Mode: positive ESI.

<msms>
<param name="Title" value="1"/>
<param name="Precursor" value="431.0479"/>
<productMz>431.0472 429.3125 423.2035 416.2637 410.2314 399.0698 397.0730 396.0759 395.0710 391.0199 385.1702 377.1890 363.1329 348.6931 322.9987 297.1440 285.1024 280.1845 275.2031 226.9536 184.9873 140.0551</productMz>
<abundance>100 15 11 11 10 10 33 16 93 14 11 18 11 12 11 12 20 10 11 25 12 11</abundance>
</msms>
Precursor loses HCl to 395.0710. Tentative composition C17H23Cl3N2NaOS+. Another ion of the same compound would help confirm this. Observed at 6.1 min.

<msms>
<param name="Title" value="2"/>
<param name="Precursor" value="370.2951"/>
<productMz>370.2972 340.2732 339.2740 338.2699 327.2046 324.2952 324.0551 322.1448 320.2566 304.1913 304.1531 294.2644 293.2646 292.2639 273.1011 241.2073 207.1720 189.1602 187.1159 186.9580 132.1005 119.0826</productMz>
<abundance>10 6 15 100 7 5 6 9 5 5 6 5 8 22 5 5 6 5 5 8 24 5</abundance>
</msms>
Precursor loses CH4O to 338.2699. Assigned ions: 338.2699 C20H36NO3+, 292.2639 C19H34NO+, 132.1005 C6H14NO2+. Tentative composition C21H40NO4+. Observed at 5.7 min.

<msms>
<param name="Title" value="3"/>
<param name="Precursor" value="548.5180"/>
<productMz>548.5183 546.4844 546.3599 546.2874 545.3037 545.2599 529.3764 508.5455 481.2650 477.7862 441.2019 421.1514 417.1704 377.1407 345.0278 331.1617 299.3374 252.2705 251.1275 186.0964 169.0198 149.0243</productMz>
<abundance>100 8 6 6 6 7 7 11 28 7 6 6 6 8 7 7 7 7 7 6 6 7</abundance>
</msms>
Tentative composition C34H71KNO+. Another ion of the same compound would help confirm this. Observed at 12.2 min.

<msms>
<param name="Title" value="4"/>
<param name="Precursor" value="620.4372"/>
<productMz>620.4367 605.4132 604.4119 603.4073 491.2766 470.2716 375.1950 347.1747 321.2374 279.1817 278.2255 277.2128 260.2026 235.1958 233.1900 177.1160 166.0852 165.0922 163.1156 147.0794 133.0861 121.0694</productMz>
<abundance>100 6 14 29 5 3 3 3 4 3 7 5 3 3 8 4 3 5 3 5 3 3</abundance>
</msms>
Precursor loses NH3 to 603.4073. Main product ions: 603.4073 C32H59O10+, 277.2128 C18H29O2+, 233.1900 C16H25O+, 165.0922 C10H13O2+, 147.0794 C10H11O+, 133.0861 C6H13O3+. Tentative composition C32H62NO10+. Observed at 5.4 min.

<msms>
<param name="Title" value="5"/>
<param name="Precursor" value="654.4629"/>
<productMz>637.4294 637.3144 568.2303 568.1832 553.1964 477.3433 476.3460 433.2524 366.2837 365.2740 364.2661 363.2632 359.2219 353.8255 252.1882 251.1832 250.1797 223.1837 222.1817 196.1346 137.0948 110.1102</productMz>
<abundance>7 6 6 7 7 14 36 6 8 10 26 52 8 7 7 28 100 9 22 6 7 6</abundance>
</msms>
Assigned ions: 476.3460 C27H46N3O4+, 250.1797 C15H24NO2+. [M+H]+ of C37H59N5O5; probably dragonamide A, C#CCCCCC(C)C(=O)N(C)C(C(=O)N(C)C(C(=O)N(C)C(C(=O)N(C)C(Cc1ccccc1)C(N)=O)C(C)C)C(C)C)C(C)C or a near isomer. Class: Carboxylic acids and derivatives. Observed at 5.3 min.
Ranked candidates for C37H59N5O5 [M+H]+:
dragonamide A, C#CCCCCC(C)C(=O)N(C)C(C(=O)N(C)C(C(=O)N(C)C(C(=O)N(C)C(Cc1ccccc1)C(N)=O)C(C)C)C(C)C)C(C)C (0.71)
something else (0.29)

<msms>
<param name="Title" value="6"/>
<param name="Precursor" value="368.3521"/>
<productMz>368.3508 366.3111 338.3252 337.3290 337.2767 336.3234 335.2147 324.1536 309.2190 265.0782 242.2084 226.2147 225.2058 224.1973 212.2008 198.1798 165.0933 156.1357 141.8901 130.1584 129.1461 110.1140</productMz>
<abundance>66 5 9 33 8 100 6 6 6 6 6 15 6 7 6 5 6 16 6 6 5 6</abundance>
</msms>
Precursor loses CH4O to 336.3234. Main product ions: 336.3234 C22H42NO+, 226.2147 C14H28NO+. Tentative composition C23H46NO2+. Observed at 9.1 min.

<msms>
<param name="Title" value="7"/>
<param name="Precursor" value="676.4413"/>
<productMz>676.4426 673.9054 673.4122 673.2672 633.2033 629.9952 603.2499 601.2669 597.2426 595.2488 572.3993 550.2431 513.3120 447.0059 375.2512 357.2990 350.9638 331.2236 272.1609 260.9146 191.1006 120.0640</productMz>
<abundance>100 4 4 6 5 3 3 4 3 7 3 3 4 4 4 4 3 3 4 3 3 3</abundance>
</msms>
Tentative composition C37H59N5NaO5+. Another ion of the same compound would help confirm this. Observed at 5.2 min.

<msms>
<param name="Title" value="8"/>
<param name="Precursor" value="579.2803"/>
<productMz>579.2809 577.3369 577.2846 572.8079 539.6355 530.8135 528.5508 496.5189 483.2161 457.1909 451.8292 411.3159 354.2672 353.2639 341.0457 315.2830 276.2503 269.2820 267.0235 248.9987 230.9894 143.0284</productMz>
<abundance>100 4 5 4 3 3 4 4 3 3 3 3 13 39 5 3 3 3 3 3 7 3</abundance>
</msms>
Main product ions: 353.2639 C19H38NaO4+, 269.2820 C18H37O+. Likely the lipid SQMG 16:0 (C25H48O11S, [M+Na]+). Observed at 5.2 min.

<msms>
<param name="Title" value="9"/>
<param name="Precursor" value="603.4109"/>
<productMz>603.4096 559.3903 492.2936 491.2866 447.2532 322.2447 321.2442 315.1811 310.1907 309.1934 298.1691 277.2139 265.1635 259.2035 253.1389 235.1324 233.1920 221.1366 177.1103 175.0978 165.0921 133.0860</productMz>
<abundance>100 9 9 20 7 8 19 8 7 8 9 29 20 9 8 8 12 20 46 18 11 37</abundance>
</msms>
Fragment formulas: 491.2866 C24H43O10+, 277.2139 C18H29O2+, 265.1635 C12H25O6+, 221.1366 C10H21O5+, 177.1103 C8H17O4+, 133.0860 C6H13O3+. Tentative composition C32H59O10+. Observed at 5.4 min.
Ranked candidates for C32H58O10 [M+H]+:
Igepal CA, CC(C)(C)CC(C)(C)c1ccc(OCCOCCOCCOCCOCCOCCOCCOCCOCCO)cc1 (0.13)
CCCCCCCCc1ccc(OCCOCCOCCOCCOCCOCCOCCOCCOCCO)cc1 (0.08)
CC(C)CCCCCc1ccc(OCCOCCOCCOCCOCCOCCOCCOCCOCCO)cc1 (0.04)
something else (0.75)

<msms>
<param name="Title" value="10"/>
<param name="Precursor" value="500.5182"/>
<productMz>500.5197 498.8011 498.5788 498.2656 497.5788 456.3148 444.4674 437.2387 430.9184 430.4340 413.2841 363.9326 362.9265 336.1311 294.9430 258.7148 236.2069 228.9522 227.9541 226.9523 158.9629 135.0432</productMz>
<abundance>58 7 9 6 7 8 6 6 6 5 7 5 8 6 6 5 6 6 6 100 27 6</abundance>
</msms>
Reads as inorganic or metal-containing ion. A better scan would help confirm this. Observed at 12.0 min.

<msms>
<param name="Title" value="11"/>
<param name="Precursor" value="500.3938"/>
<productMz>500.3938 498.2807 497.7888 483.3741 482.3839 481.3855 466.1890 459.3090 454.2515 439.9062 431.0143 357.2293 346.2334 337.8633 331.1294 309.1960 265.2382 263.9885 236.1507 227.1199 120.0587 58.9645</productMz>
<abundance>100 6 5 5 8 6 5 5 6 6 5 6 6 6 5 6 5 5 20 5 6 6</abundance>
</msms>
Precursor loses H2O to 482.3839. Tentative composition C28H54NO6+. A better scan would help confirm this. Observed at 6.3 min.

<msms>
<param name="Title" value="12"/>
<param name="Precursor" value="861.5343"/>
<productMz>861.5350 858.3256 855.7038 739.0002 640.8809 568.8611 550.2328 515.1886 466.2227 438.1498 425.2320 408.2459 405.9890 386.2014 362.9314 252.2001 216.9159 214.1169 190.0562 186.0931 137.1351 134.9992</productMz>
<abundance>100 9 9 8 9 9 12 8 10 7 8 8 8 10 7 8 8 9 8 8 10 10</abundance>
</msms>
Tentative composition C50H79NaO8P+. Another ion of the same compound would help confirm this. Observed at 7.8 min.

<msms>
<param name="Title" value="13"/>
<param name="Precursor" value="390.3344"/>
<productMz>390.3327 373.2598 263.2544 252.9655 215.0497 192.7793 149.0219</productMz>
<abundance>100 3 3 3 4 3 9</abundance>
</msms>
Tentative composition C23H45NNaO2+. Another ion of the same compound would help confirm this. Observed at 9.0 min.

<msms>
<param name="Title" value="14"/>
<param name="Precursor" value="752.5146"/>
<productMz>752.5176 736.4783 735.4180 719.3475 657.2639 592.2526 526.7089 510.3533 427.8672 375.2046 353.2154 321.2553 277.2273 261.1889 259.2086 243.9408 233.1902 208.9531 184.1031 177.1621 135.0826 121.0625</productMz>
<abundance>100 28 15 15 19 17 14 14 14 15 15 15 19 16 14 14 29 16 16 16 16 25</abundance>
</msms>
Tentative composition C44H72NaO8+. What was isolated is the M+1 isotope of that ion. Observed at 5.3 min.

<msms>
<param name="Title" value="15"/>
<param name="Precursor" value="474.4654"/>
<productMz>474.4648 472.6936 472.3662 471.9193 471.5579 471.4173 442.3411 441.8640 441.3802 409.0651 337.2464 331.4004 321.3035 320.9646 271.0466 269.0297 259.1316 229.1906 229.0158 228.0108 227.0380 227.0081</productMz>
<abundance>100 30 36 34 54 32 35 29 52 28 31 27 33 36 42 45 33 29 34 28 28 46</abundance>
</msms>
Tentative composition C30H61NNaO+. Another ion of the same compound would help confirm this. Much of the strong signal is not assigned to this ion. Observed at 12.4 min.

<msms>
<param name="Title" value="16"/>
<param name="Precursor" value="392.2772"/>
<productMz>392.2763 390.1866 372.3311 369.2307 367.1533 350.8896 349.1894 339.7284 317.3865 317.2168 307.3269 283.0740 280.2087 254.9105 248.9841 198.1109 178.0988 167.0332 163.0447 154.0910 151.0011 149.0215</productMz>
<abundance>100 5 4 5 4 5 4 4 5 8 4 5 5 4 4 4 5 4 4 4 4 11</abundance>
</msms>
Tentative composition C21H39NNaO4+. Another ion of the same compound would help confirm this. Observed at 5.7 min.

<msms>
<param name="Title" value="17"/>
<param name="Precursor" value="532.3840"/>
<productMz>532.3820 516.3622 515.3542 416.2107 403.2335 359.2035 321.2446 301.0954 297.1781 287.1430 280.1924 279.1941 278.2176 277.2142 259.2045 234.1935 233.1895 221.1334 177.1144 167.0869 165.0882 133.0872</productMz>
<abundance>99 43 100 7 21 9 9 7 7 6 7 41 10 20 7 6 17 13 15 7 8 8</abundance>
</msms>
Precursor loses NH3 to 515.3542. Tentatively CC(C)(C)CC(C)(C)c1ccc(OCCOCCOCCOCCOCCOCCOCCO)cc1 (C28H50O8, [M+NH4]+). Class: Benzene and substituted derivatives. A better scan would help confirm this. Observed at 5.5 min.
Ranked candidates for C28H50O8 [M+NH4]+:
CC(C)(C)CC(C)(C)c1ccc(OCCOCCOCCOCCOCCOCCOCCO)cc1 (0.64)
CCCCCC(C)(C)c1ccc(OCCOCCOCCOCCOCCOCCOCCO)cc1 (0.03)
something else (0.33)

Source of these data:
Organism or sample type: Cyanobacteria
Acquired on: maXis
Preparation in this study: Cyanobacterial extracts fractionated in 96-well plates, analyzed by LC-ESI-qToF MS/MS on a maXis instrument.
Run details: method: LC-ESI-qToF MS/MS, maXis
Project: Cyanobacteria
